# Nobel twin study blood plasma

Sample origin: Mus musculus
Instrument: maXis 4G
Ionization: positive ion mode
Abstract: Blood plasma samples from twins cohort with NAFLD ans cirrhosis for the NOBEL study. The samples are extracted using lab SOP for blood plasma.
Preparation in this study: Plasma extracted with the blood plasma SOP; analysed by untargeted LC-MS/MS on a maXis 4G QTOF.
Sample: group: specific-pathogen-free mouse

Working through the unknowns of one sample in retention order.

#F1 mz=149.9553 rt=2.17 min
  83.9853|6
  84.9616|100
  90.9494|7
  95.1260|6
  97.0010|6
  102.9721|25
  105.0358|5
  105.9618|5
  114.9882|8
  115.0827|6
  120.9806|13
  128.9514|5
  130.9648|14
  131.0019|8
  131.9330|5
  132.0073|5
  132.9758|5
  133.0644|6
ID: Likely inorganic or metal-containing ion. (p = 0.80)

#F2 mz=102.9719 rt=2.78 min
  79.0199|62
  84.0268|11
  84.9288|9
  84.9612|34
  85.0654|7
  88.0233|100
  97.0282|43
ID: Mass differences fit H2O to 84.9612.

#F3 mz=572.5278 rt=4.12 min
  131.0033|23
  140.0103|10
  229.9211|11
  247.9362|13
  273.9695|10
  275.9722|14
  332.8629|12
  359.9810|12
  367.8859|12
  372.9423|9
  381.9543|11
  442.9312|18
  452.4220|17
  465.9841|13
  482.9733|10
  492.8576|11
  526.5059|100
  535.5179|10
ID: Likely inorganic or metal-containing ion. (p = 0.65)
